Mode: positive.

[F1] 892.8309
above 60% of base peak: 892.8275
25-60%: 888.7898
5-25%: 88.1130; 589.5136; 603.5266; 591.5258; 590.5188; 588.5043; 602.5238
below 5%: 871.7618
Best ion formula, uncertain: C56H110NO6+. Retention time: 10.4 min.

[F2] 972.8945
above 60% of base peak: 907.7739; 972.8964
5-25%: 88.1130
Best ion formula, uncertain: C62H118NO6+. Much of the strong signal is not assigned to this ion. Retention time: 10.7 min.

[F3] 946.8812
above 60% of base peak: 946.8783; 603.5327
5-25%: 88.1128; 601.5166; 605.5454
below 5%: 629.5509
Best ion formula, uncertain: C60H116NO6+. Confidence 0.89. Retention time: 10.7 min.
Peak assignments: 946.8783: C60H116NO6+ (precursor); 603.5327: C39H71O4+

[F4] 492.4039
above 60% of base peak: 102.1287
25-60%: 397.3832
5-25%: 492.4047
Best ion formula, uncertain: C30H54NO4+. This scan alone may not settle the call. Confidence 0.72. Retention time: 10.9 min.
Peak assignments: 492.4047: C30H54NO4+ (precursor); 397.3832: C29H49+ (CH5NO4 lost); 102.1287: C6H16N+

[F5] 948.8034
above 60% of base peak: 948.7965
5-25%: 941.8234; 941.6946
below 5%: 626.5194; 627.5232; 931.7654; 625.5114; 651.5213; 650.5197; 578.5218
Composition C61H106NO6+; not identified further. Retention time: 10.1 min.

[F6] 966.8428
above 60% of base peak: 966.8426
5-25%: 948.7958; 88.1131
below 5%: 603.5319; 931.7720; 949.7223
Best ion formula, uncertain: C62H112NO6+. This scan alone may not settle the call. Retention time: 10.1 min.

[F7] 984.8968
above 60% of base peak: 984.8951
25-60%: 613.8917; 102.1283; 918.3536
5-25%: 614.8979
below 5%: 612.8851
Best ion formula, uncertain: C63H118NO6+. Retention time: 10.5 min.

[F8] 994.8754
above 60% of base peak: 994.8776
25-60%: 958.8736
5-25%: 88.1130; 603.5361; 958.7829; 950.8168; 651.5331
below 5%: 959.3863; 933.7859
Best ion formula, uncertain: C64H116NO6+. Retention time: 10.5 min.

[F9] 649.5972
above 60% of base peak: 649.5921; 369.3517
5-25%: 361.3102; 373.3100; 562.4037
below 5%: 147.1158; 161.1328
A weak lead: CE 18:2, C45H76O2, [M+H]+. Confidence 0.56. Retention time: 10.8 min.
Peak assignments: 649.5921: C45H77O2+ (precursor); 373.3100: C25H41O2+; 369.3517: C27H45+; 361.3102: C24H41O2+; 161.1328: C12H17+

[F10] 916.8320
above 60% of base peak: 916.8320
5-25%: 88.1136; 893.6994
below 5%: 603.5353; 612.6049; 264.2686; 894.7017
Best ion formula, uncertain: C58H110NO6+. This scan alone may not settle the call. Retention time: 10.2 min.

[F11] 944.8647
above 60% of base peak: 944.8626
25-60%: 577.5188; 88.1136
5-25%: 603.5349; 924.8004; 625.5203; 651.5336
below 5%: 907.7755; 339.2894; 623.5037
Best ion formula, uncertain: C60H114NO6+. Retention time: 10.5 min.

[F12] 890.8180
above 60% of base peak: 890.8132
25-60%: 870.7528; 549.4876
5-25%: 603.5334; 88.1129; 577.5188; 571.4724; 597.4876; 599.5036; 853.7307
Best ion formula, uncertain: C56H108NO6+. Confidence 0.68. Retention time: 10.2 min.
Peak assignments: 890.8132: C56H108NO6+ (precursor); 603.5334: C39H71O4+; 577.5188: C37H69O4+; 549.4876: C35H65O4+

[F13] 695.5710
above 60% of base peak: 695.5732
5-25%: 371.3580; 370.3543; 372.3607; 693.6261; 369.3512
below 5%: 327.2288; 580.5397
Best ion formula, uncertain: C47H76NaO2+. Retention time: 10.6 min.

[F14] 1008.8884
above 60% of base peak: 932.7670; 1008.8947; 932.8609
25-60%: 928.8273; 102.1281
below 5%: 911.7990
Best ion formula, uncertain: C65H118NO6+. This scan alone may not settle the call. Confidence 0.73. Retention time: 10.5 min.
Peak assignments: 1008.8947: C65H118NO6+ (precursor); 932.8609: C59H114NO6+ (C6H4 lost)

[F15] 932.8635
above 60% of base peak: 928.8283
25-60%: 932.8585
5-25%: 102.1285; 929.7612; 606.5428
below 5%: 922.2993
Best ion formula, uncertain: C59H114NO6+. Much of the strong signal is not assigned to this ion. Retention time: 10.5 min.

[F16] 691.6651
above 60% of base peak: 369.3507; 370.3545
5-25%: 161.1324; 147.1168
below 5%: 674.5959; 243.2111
Fragments with one fitting formula: 161.1324 C12H17+, 147.1168 C11H15+. Retention time: 10.6 min.

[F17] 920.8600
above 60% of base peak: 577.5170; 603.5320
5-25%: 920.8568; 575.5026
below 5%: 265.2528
Ion C58H114NO6+, likely [M+NH4]+ of C58H110O6; structure open. Likely class: Glycerolipids. Confidence 0.89. Retention time: 10.7 min.
Peak assignments: 920.8568: C58H114NO6+ (precursor); 577.5170: C37H69O4+; 265.2528: C18H33O+

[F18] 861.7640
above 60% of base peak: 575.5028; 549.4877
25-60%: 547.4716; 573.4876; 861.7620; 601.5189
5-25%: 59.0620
Best ion formula, uncertain: C53H101N2O6+. Another ion of the same compound would help confirm this. Confidence 0.51. Retention time: 10.2 min.

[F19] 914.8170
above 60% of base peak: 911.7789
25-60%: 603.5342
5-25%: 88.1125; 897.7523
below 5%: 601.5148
Best ion formula, uncertain: C58H108NO6+. Retention time: 10.0 min.

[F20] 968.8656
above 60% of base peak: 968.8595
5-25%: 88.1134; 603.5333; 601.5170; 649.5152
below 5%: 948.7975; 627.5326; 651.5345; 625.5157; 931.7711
Best ion formula, uncertain: C62H114NO6+. Confidence 0.81. Retention time: 10.4 min.
Peak assignments: 968.8595: C62H114NO6+ (precursor); 627.5326: C41H71O4+; 625.5157: C41H69O4+; 603.5333: C39H71O4+; 601.5170: C39H69O4+

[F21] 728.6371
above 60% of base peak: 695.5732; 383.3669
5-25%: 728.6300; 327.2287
Composition C50H82NO2+; not identified further. Much of the strong signal is not assigned to this ion. Retention time: 10.6 min.

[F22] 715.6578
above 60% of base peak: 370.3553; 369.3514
Ranked ion formulas (unconfirmed): C42H87N2O6+ 0.39. Retention time: 10.6 min.

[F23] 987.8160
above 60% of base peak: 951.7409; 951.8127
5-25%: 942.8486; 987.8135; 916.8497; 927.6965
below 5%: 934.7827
Best ion formula, uncertain: C63H107N2O6+. Another ion of the same compound would help confirm this. Much of the strong signal is not assigned to this ion. Retention time: 10.2 min.

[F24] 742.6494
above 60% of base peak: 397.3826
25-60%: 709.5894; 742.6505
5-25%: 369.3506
Tentatively SE 29:1/22:6, CCC=CCC=CCC=CCC=CCC=CCC=CCCC(=O)OC1CCC2(C)C(=CCC3C2CCC2(C)C(C(C)CCC(CC)C(C)C)CCC32)C1 or a related isomer (C51H80O2, [M+NH4]+). Likely class: Steroids and steroid derivatives. Confidence 0.67. Retention time: 10.8 min.
Ranked candidates for C51H80O2 [M+NH4]+: 0.67 SE 29:1/22:6, CCC=CCC=CCC=CCC=CCC=CCC=CCCC(=O)OC1CCC2(C)C(=CCC3C2CCC2(C)C(C(C)CCC(CC)C(C)C)CCC32)C1; 0.33 none of these
Peak assignments: 742.6505: C51H84NO2+ (precursor); 397.3826: C29H49+; 369.3506: C27H45+

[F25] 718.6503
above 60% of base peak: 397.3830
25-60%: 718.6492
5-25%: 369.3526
Tentatively SE 29:1/20:4, CCC=CCC=CCC=CCC=CCCCCCCC(=O)OC1CCC2(C)C(=CCC3C2CCC2(C)C(C(C)CCC(CC)C(C)C)CCC32)C1 or a related isomer (C49H80O2, [M+NH4]+). Likely class: Steroids and steroid derivatives. Confidence 0.62. Retention time: 10.9 min.
Ranked candidates for C49H80O2 [M+NH4]+: 0.62 SE 29:1/20:4, CCC=CCC=CCC=CCC=CCCCCCCC(=O)OC1CCC2(C)C(=CCC3C2CCC2(C)C(C(C)CCC(CC)C(C)C)CCC32)C1; 0.03 CCCCCC=CC=CC=CC=CCCCCCCCC(=O)OC1CCC2(C)C(=CCC3C2CCC2(C)C(C(C)CCC(C)C(C)C)CCC32)C1; 0.35 none of these
Peak assignments: 718.6492: C49H84NO2+ (precursor); 397.3830: C29H49+; 369.3526: C27H45+

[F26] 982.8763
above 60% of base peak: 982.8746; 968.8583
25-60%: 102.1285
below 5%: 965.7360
Best ion formula, uncertain: C63H116NO6+. This scan alone may not settle the call. Confidence 0.83. Retention time: 10.4 min.
Peak assignments: 982.8746: C63H116NO6+ (precursor); 968.8583: C62H114NO6+ (CH2 lost)

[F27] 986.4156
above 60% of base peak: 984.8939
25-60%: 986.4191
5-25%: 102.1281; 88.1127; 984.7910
Fragments with one fitting formula: 102.1281 C6H16N+, 88.1127 C5H14N+. Retention time: 10.5 min.

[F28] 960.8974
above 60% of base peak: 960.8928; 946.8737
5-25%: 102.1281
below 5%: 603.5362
Best ion formula, uncertain: C61H118NO6+. Confidence 0.80. Retention time: 10.7 min.
Peak assignments: 960.8928: C61H118NO6+ (precursor); 946.8737: C60H116NO6+ (CH2 lost); 603.5362: C39H71O4+

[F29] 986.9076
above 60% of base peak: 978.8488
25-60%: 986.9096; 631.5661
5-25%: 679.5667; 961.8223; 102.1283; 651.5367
Composition C63H120NO6+; not identified further. This scan alone may not settle the call. Much of the strong signal is not assigned to this ion. Retention time: 10.8 min.

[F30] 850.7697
above 60% of base peak: 850.7667
5-25%: 577.5065; 578.5132; 576.5012; 552.4991; 551.4901; 579.5120; 550.4828; 553.5002; 575.4940
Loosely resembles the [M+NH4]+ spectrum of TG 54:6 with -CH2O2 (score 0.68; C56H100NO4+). Retention time: 10.2 min.

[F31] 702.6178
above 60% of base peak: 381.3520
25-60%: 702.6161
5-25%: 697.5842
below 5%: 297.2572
Likely SE 28:2/20:4, CCC=CCC=CCC=CCC=CCCCCCCC(=O)OC1CCC2(C)C(=CCC3C2CCC2(C)C(C(C)C=CC(C)C(C)C)CCC32)C1 or a close isomer (C48H76O2, [M+NH4]+). Likely class: Steroids and steroid derivatives. Confidence 0.73. Retention time: 10.6 min.
Ranked candidates for C48H76O2 [M+NH4]+: 0.73 SE 28:2/20:4, CCC=CCC=CCC=CCC=CCCCCCCC(=O)OC1CCC2(C)C(=CCC3C2CCC2(C)C(C(C)C=CC(C)C(C)C)CCC32)C1; 0.03 CCC=CCC=CCC=CCC=CCCCCCC(=O)OC1CCC2(C)C(=CCC3C2CCC2(C)C(C(C)C=CC(CC)C(C)C)CCC32)C1; 0.24 none of these
Peak assignments: 702.6161: C48H80NO2+ (precursor); 381.3520: C28H45+; 297.2572: C22H33+

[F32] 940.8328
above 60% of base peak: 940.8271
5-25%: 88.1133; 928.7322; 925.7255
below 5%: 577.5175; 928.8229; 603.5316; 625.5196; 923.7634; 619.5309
Composition C60H110NO6+; not identified further. Likely class: Glycerolipids. This scan alone may not settle the call. Confidence 0.90. Retention time: 10.1 min.
Peak assignments: 940.8271: C60H110NO6+ (precursor); 625.5196: C41H69O4+; 619.5309: C39H71O5+; 603.5316: C39H71O4+; 577.5175: C37H69O4+

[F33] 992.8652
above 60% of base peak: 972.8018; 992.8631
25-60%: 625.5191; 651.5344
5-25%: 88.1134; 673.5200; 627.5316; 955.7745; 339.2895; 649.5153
Best ion formula, uncertain: C64H114NO6+. Retention time: 10.3 min.

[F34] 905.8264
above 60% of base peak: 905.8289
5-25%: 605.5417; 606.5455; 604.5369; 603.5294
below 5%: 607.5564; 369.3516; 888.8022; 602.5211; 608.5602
Best ion formula, uncertain: C56H109N2O6+. Another ion of the same compound would help confirm this. Confidence 0.74. Retention time: 10.7 min.
Peak assignments: 905.8289: C56H109N2O6+ (precursor); 888.8022: C56H106NO6+ (NH3 lost); 608.5602: C38H74NO4+; 606.5455: C38H72NO4+; 605.5417: C38H71NO4+•; 603.5294: C34H71N2O6+; 369.3516: C27H45+

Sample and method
Organism: Mus musculus
Sample metadata: material: plasma; treatment: maternal Mediterranean diet plus BPA; time: 10 months
Dataset: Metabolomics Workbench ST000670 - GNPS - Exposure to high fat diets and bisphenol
